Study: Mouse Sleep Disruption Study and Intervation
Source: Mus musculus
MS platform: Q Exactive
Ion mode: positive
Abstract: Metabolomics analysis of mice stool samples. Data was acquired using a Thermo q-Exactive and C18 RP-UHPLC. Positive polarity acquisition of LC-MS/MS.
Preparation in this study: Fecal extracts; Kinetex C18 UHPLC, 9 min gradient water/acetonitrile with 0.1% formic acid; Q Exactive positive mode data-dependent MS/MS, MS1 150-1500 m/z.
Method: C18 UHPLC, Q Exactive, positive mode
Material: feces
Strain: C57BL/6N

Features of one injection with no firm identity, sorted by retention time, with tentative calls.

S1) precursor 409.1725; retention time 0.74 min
strong (>30%): 70.0655 [C4H8N+] 84.0446 [C4H6NO+] 86.0966 [C5H12N+] 120.0808 126.0550 [C6H8NO2+] 134.0449 [C4H8NO4+] 147.0764 [C5H11N2O3+] 229.1184 [C10H17N2O4+] 325.1394 [C15H21N2O6+ (C3H4N2O lost)]
medium (5-30%): 225.1234 [C11H17N2O3+]
Annotation: Tentative composition C18H25N4O7+. Confidence 0.55.
Chance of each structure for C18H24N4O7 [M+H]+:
  Asp-Phe-Gln, NC(=O)CCC(NC(=O)C(Cc1ccccc1)NC(=O)C(N)CC(=O)O)C(=O)O, p=10%
  Phe-Asp-Gln, NC(=O)CCC(NC(=O)C(CC(=O)O)NC(=O)C(N)Cc1ccccc1)C(=O)O, p=9%
  Gln-Phe-Asp, NC(=O)CCC(N)C(=O)NC(Cc1ccccc1)C(=O)NC(CC(=O)O)C(=O)O, p=4%
  Phe-Gln-Asp, NC(=O)CCC(NC(=O)C(N)Cc1ccccc1)C(=O)NC(CC(=O)O)C(=O)O, p=3%
  something else, p=74%

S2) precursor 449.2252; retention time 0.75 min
strong (>30%): 86.0966 [C5H12N+]
medium (5-30%): 70.0655 [C4H8N+] 72.0811 [C4H10N+] 74.0603 [C3H8NO+] 132.1020 [C6H14NO2+] 173.1286 [C8H17N2O2+] 201.1235 [C9H17N2O3+] 217.0823 [C8H13N2O5+] 231.0978 [C9H15N2O5+] 231.1704 [C11H23N2O3+]
Annotation: C18H33N4O9+; most likely C18H32N4O9 as [M+H]+. No structure assigned. A better scan would help confirm this. Confidence 0.76.

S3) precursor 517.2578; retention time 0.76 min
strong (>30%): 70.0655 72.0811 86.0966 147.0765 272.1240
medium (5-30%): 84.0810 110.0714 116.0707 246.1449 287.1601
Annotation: Fragments with one fitting formula: 147.0765 C5H11N2O3+, 116.0707 C5H10NO2+, 86.0966 C5H12N+, 84.0810 C5H10N+, 72.0811 C4H10N+, 70.0655 C4H8N+. No confident formula. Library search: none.

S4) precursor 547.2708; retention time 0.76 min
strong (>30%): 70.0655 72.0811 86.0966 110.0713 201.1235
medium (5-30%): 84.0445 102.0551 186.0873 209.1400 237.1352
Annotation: Fragments with one fitting formula: 102.0551 C4H8NO2+, 86.0966 C5H12N+, 84.0445 C4H6NO+, 72.0811 C4H10N+, 70.0655 C4H8N+. No confident formula. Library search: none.

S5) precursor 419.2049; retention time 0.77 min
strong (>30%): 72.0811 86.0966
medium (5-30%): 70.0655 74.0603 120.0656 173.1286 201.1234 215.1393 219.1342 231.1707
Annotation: Fragments with one fitting formula: 86.0966 C5H12N+, 74.0603 C3H8NO+, 72.0811 C4H10N+, 70.0655 C4H8N+. No confident formula. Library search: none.

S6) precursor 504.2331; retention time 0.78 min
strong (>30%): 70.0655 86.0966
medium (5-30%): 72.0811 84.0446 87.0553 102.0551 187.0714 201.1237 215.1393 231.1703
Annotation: Fragments with one fitting formula: 102.0551 C4H8NO2+, 87.0553 C3H7N2O+, 86.0966 C5H12N+, 84.0446 C4H6NO+, 72.0811 C4H10N+, 70.0655 C4H8N+. No confident formula. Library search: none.

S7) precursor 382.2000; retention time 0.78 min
strong (>30%): 86.0966 [C5H12N+] 120.0809 136.0758 [C8H10NO+] 235.1442 [C13H19N2O2+]
medium (5-30%): 70.0655 [C4H8N+] 72.0811 [C4H10N+] 104.0529 146.0636 221.1290 [C12H17N2O2+] 263.1060 [C16H13N3O+•]
Annotation: Tentative composition C18H28N3O6+. A better scan would help confirm this. Confidence 0.67.

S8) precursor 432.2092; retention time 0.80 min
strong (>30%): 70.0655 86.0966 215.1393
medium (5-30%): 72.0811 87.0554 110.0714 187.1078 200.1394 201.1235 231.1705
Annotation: Fragments with one fitting formula: 87.0554 C3H7N2O+, 86.0966 C5H12N+, 72.0811 C4H10N+, 70.0655 C4H8N+. Tentative formulas, best first: C17H30N5O8+ (94% of fragment height). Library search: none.

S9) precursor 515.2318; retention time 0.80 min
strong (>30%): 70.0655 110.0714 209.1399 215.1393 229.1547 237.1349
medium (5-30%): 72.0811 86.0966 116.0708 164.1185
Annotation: Fragments with one fitting formula: 116.0708 C5H10NO2+, 86.0966 C5H12N+, 72.0811 C4H10N+, 70.0655 C4H8N+. No confident formula. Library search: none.

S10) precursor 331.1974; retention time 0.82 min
strong (>30%): 72.0811 [C4H10N+] 86.0966 [C5H12N+] 185.1649 [C10H21N2O+]
medium (5-30%): 132.1019 [C6H14NO2+] 149.0598 [C9H9O2+] 186.1237 [C8H16N3O2+] 213.1599 [C11H21N2O2+] 214.1187 [C9H16N3O3+] 215.1395 [C10H19N2O3+] 243.1338 [C11H19N2O4+ (C3H8N2O lost)]
Annotation: Tentatively Asn-Val-Val, CC(C)C(NC(=O)C(NC(=O)C(N)CC(N)=O)C(C)C)C(=O)O or a related isomer (C14H26N4O5, [M+H]+). Likely class: Polypeptides. Confidence 0.52.
Chance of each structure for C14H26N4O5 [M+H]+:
  Asn-Val-Val, CC(C)C(NC(=O)C(NC(=O)C(N)CC(N)=O)C(C)C)C(=O)O, p=37%
  something else, p=63%

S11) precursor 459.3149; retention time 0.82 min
strong (>30%): 70.0655 [C4H8N+] 229.1549 [C11H21N2O3+]
medium (5-30%): 72.0811 [C4H10N+] 86.0966 [C5H12N+] 116.0707 [C5H10NO2+] 215.1393 [C10H19N2O3+] 217.1186 [C9H17N2O4+] 230.1582
weak (<5%): 71.0688 129.1024
Annotation: Tentative composition C22H43N4O6+. This spectrum alone may not be enough to confirm it. Confidence 0.66.

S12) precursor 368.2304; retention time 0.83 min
strong (>30%): 110.0714 [C5H8N3+] 209.1399 [C10H17N4O+] 237.1349 [C11H17N4O2+]
medium (5-30%): 72.0811 [C4H10N+] 138.0663 [C6H8N3O+] 164.1184 [C9H14N3+] 210.1432 223.1555 [C11H19N4O+] 251.1502 [C12H19N4O2+] 368.2305 [C17H30N5O4+ (precursor)]
Annotation: C17H30N5O4+; most likely C17H29N5O4 as [M+H]+. No structure assigned. Confidence 0.99.
Chance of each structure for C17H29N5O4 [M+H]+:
  CCC(C)C(NC(=O)C(NC(=O)C(N)Cc1cnc[nH]1)C(C)C)C(=O)O, p=17%
  CC(C)CC(NC(=O)C(NC(=O)C(N)Cc1cnc[nH]1)C(C)C)C(=O)O, p=6%
  something else, p=77%

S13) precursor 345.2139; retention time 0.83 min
strong (>30%): 72.0811 [C4H10N+] 118.0863 [C5H12NO2+] 182.1290 [C9H16N3O+] 183.1131 [C9H15N2O2+] 200.1394 [C9H18N3O2+] 327.2025 [C15H27N4O4+ (H2O lost)]
medium (5-30%): 70.0655 [C4H8N+] 83.0606 [C4H7N2+] 86.0966 [C5H12N+] 210.1239 [C10H16N3O2+]
Annotation: Tentatively Gln-Val-Val, CC(C)C(NC(=O)C(NC(=O)C(N)CCC(N)=O)C(C)C)C(=O)O or a related isomer (C15H28N4O5, [M+H]+). Confidence 0.51.
Chance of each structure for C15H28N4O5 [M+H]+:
  Gln-Val-Val, CC(C)C(NC(=O)C(NC(=O)C(N)CCC(N)=O)C(C)C)C(=O)O, p=39%
  something else, p=61%

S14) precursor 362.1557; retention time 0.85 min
strong (>30%): 86.0966 [C5H12N+] 132.1020 [C6H14NO2+] 185.0558 [C7H9N2O4+] 203.0663 [C7H11N2O5+] 231.0613 [C8H11N2O6+]
medium (5-30%): 72.0811 [C4H10N+] 88.0394 [C3H6NO2+] 159.0768 [C6H11N2O3+] 187.1442 [C9H19N2O2+] 201.1235 [C9H17N2O3+]
Annotation: C14H24N3O8+; most likely C14H23N3O8 as [M+H]+. No structure assigned. Confidence 0.99.
Chance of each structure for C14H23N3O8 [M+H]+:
  Asp-Asp-Leu, CC(C)CC(NC(=O)C(CC(=O)O)NC(=O)C(N)CC(=O)O)C(=O)O, p=6%
  Asp-Asp-Ile, CCC(C)C(NC(=O)C(CC(=O)O)NC(=O)C(N)CC(=O)O)C(=O)O, p=5%
  something else, p=89%

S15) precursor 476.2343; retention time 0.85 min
strong (>30%): 86.0966 [C5H12N+]
medium (5-30%): 70.0655 [C4H8N+] 72.0811 [C4H10N+] 84.0445 [C4H6NO+] 102.0550 [C4H8NO2+] 120.0656 200.1395 [C9H18N3O2+] 201.1235 [C9H17N2O3+] 229.1548 [C11H21N2O3+] 231.0977 [C9H15N2O5+]
Annotation: Tentative composition C19H34N5O9+. A better scan would help confirm this. Confidence 0.89.
